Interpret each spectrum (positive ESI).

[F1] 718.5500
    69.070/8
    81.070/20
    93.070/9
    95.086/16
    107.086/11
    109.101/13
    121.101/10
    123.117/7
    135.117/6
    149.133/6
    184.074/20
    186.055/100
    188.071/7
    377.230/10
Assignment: Fragments with one fitting formula: 149.133 C11H17+, 135.117 C10H15+, 123.117 C9H15+, 109.101 C8H13+, 107.086 C8H11+, 95.086 C7H11+, 93.070 C7H9+, 81.070 C6H9+, 69.070 C5H9+. No formula scored well. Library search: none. Eluted at 389 s.

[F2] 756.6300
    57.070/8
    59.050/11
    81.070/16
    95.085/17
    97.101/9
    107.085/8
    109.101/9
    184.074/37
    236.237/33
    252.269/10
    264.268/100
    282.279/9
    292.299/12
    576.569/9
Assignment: Ranked ion formulas (unconfirmed): C44H87NO6P+ (score 0.54, explains 97%). The first would be C44H86NO6P as [M+H]+. Assuming C44H87NO6P+: main product ions: 576.569 C38H74NO2+, 292.299 C20H38N+, 282.279 C18H36NO+, 264.268 C18H34N+, 252.269 C17H34N+, 236.237 C16H30N+, 184.074 C5H15NO4P+, 109.101 C8H13+, 107.085 C8H11+, 97.101 C7H13+, 95.085 C7H11+, 81.070 C6H9+, 59.050 C3H7O+, 57.070 C4H9+. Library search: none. Eluted at 380 s.

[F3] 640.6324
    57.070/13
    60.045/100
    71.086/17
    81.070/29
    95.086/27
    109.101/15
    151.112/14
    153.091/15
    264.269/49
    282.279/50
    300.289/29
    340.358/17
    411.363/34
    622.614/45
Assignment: Fragments with one fitting formula: 109.101 C8H13+, 95.086 C7H11+, 81.070 C6H9+, 71.086 C5H11+, 60.045 C2H6NO+, 57.070 C4H9+. No formula scored well. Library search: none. Eluted at 390 s.

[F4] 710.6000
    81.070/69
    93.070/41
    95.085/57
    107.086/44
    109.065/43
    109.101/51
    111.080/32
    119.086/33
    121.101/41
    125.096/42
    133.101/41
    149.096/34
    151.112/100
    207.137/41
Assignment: Fragments with one fitting formula: 119.086 C9H11+, 109.101 C8H13+, 107.086 C8H11+, 95.085 C7H11+, 93.070 C7H9+, 81.070 C6H9+. No formula scored well. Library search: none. Eluted at 383 s.

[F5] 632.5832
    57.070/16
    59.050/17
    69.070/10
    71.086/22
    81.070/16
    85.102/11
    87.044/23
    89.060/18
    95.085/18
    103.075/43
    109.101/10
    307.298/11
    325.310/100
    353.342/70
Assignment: Fragments with one fitting formula: 109.101 C8H13+, 95.085 C7H11+, 89.060 C4H9O2+, 87.044 C4H7O2+, 85.102 C6H13+, 81.070 C6H9+, 71.086 C5H11+, 69.070 C5H9+, 59.050 C3H7O+, 57.070 C4H9+. Ranked ion formulas (unconfirmed): C37H78NO6+ (score 0.38, explains 90%). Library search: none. Eluted at 378 s.

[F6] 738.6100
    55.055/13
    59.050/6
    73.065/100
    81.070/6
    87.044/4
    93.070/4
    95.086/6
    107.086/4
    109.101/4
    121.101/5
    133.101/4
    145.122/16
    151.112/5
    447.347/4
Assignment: Tentative composition C40H84NO10+. Another ion of the same compound would help confirm this. Eluted at 381 s.
Assigned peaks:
  m/z 55.055 C4H7+
  m/z 59.050 C3H7O+
  m/z 73.065 C4H9O+
  m/z 81.070 C6H9+
  m/z 95.086 C7H11+
  m/z 107.086 C8H11+
  m/z 109.101 C8H13+
  m/z 145.122 C8H17O2+
  m/z 151.112 C10H15O+

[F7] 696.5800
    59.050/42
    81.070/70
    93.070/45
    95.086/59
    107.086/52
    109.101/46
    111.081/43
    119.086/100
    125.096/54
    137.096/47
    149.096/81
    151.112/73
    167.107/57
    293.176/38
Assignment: Fragments with one fitting formula: 119.086 C9H11+, 109.101 C8H13+, 107.086 C8H11+, 95.086 C7H11+, 93.070 C7H9+, 81.070 C6H9+, 59.050 C3H7O+. Ranked ion formulas (unconfirmed): C41H78NO7+ (score 0.15, explains 100%). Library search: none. Eluted at 377 s.

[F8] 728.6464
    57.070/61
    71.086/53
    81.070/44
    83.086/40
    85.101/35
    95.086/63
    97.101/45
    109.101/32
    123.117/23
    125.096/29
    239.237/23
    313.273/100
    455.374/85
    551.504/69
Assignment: Fragments with one fitting formula: 123.117 C9H15+, 109.101 C8H13+, 97.101 C7H13+, 95.086 C7H11+, 85.101 C6H13+, 83.086 C6H11+, 81.070 C6H9+, 71.086 C5H11+, 57.070 C4H9+. No formula scored well. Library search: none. Eluted at 387 s.

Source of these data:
Species: Homo sapiens
Instrument: Q Exactive
Study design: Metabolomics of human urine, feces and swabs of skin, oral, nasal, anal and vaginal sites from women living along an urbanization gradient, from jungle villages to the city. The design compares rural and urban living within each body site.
Extract: ethanol-water (9:1)
Clinical group: healthy
Material: vagina
Method: C18 positive ESI, Q Exactive
Dataset: Amerindians UrbanizationGradient
Tags: feces, urine, skin, urban
